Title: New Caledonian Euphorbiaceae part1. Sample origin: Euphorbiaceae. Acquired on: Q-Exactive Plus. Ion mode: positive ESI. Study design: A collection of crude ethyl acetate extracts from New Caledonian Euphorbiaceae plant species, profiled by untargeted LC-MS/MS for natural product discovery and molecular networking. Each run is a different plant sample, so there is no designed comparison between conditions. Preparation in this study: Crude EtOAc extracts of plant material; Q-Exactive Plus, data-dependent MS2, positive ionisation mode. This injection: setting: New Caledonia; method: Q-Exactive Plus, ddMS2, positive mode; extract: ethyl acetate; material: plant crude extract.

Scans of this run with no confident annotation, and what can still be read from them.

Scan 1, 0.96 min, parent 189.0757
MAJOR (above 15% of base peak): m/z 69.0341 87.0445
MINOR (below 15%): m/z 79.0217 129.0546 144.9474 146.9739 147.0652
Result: Low-mass fragments fit 129.0546 C6H9O3+, 87.0445 C4H7O2+, 69.0341 C4H5O+.

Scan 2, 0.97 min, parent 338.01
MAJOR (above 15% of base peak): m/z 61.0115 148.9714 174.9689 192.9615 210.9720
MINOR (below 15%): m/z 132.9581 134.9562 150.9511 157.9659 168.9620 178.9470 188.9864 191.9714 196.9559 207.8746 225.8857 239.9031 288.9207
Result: Likely inorganic or metal-containing ion.

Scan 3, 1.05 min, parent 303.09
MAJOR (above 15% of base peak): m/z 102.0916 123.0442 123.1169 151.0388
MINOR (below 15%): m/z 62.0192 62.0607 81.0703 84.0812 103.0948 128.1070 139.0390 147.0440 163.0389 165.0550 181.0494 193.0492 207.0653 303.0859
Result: Low-mass fragments fit 139.0390 C7H7O3+, 123.1169 C9H15+, 123.0442 C7H7O2+, 102.0916 C5H12NO+, 81.0703 C6H9+, 62.0607 C2H8NO+.

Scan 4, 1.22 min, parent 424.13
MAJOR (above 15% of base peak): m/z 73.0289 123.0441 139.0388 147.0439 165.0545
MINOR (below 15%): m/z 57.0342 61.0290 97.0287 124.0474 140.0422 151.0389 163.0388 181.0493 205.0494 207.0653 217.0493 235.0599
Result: Low-mass fragments fit 139.0388 C7H7O3+, 123.0441 C7H7O2+, 73.0289 C3H5O2+, 57.0342 C3H5O+.

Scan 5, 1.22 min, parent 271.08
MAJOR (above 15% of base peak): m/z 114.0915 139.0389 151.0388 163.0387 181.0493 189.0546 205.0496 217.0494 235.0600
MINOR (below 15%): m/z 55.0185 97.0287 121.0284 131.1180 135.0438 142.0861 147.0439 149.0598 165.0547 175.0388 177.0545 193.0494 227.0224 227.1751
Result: Low-mass fragments fit 139.0389 C7H7O3+.

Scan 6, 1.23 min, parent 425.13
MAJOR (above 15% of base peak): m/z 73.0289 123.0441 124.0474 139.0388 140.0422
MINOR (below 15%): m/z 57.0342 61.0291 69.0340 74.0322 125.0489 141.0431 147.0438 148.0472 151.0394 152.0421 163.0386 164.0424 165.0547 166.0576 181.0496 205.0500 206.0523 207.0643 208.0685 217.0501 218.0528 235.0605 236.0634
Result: Low-mass fragments fit 139.0388 C7H7O3+, 123.0441 C7H7O2+, 73.0289 C3H5O2+, 61.0291 C2H5O2+, 57.0342 C3H5O+.

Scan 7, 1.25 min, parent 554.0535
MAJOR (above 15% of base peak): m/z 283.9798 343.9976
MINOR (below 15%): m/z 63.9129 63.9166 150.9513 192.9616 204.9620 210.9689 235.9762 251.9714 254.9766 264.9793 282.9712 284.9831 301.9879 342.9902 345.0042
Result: Likely inorganic or metal-containing ion.

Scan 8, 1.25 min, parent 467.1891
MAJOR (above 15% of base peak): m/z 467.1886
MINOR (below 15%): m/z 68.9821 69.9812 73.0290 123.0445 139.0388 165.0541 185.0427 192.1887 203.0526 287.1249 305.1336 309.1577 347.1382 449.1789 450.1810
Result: Low-mass fragments fit 139.0388 C7H7O3+, 123.0445 C7H7O2+, 73.0290 C3H5O2+.
